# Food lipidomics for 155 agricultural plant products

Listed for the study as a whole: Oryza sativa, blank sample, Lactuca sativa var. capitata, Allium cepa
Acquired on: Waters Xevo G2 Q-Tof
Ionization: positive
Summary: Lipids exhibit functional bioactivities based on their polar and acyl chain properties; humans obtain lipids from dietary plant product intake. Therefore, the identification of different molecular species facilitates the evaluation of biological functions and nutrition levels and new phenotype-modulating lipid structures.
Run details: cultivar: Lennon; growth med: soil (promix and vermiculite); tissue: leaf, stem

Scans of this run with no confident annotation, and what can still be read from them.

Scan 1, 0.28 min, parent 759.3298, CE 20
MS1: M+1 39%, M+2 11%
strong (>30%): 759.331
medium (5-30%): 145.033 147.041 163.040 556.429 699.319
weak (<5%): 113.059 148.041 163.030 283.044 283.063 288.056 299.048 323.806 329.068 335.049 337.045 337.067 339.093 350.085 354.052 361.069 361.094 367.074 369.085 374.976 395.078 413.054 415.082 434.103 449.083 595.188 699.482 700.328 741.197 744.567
Likely Cucurbitacin B 2-O-beta-D-glucoside, CC(=O)OC(C)(C)C=CC(=O)C(C)(O)C1C(O)CC2(C)C3CC=C4C(CC(OC5OC(CO)C(O)C(O)C5O)C(=O)C4(C)C)C3(C)C(=O)CC12C or a close isomer (C38H56O13, [M+K]+). Likely class: Steroids and steroid derivatives. Another ion of the same compound would help confirm this. Confidence 0.74.
Peaks:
113.059 C6H9O2+
163.040 C9H7O3+
329.068 C17H13O7+
337.045 C17H14KO5+
339.093 C12H19O11+
361.094 C18H17O8+
369.085 C16H17O10+
395.078 C21H15O8+
413.054 C20H13O10+
449.083 C19H22KO10+
699.319 C36H52KO11+ loss of C2H4O2
759.331 precursor

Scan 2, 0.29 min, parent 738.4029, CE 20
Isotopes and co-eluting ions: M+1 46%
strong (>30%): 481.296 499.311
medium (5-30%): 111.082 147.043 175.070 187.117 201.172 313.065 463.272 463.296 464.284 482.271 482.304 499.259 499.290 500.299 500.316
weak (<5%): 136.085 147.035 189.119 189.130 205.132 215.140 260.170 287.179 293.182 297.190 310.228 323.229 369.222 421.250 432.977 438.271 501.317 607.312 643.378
Likely Cucurbitacin B 2-O-beta-D-glucoside, CC(=O)OC(C)(C)C=CC(=O)C(C)(O)C1C(O)CC2(C)C3CC=C4C(CC(OC5OC(CO)C(O)C(O)C5O)C(=O)C4(C)C)C3(C)C(=O)CC12C or a close isomer (C38H56O13, [M+NH4]+). Likely class: Steroids and steroid derivatives. Confidence 0.81.
Peaks:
147.043 C9H7O2+
297.190 C13H29O7+
438.271 C20H40NO9+
463.272 C26H39O7+
464.284 C22H42NO9+
481.296 C30H41O5+
499.290 C26H43O9+
499.311 C23H47O11+
500.299 C29H42NO6+
Structure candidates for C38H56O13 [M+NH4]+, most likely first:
Cucurbitacin B 2-O-beta-D-glucoside, CC(=O)OC(C)(C)C=CC(=O)C(C)(O)C1C(O)CC2(C)C3CC=C4C(CC(OC5OC(CO)C(O)C(O)C5O)C(=O)C4(C)C)C3(C)C(=O)CC12C 39%
CC(=O)OC(C)(C)C=CC(=O)C(C)(O)C1C(OC2OC(CO)C(O)C(O)C2O)CC2(C)C3CC=C4C(CC(O)C(=O)C4(C)C)C3(C)C(=O)CC12C 6%
not listed 55%

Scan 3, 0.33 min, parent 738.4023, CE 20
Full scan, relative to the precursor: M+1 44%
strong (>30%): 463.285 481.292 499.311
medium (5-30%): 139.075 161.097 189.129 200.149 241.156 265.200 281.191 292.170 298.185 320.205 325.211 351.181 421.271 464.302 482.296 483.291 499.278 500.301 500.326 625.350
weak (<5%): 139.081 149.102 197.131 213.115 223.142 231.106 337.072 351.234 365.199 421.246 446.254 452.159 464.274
Likely Cucurbitacin B 2-O-beta-D-glucoside, CC(=O)OC(C)(C)C=CC(=O)C(C)(O)C1C(O)CC2(C)C3CC=C4C(CC(OC5OC(CO)C(O)C(O)C5O)C(=O)C4(C)C)C3(C)C(=O)CC12C or a close isomer (C38H56O13, [M+NH4]+). Likely class: Steroids and steroid derivatives. Confidence 0.82.
Peaks:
139.075 C8H11O2+
161.097 C11H13O+
265.200 C13H29O5+
281.191 C20H25O+
292.170 C20H22NO+
298.185 C12H28NO7+
320.205 C15H30NO6+
351.181 C19H27O6+
351.234 C24H31O2+
421.271 C28H37O3+
446.254 C25H36NO6+
464.302 C26H42NO6+
481.292 C30H41O5+
483.291 C26H43O8+
499.311 C23H47O11+
500.301 C29H42NO6+
Structure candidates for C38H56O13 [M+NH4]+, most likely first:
Cucurbitacin B 2-O-beta-D-glucoside, CC(=O)OC(C)(C)C=CC(=O)C(C)(O)C1C(O)CC2(C)C3CC=C4C(CC(OC5OC(CO)C(O)C(O)C5O)C(=O)C4(C)C)C3(C)C(=O)CC12C 47%
CC(=O)OC(C)(C)C=CC(=O)C(C)(O)C1C(OC2OC(CO)C(O)C(O)C2O)CC2(C)C3CC=C4C(CC(O)C(=O)C4(C)C)C3(C)C(=O)CC12C 4%
not listed 49%
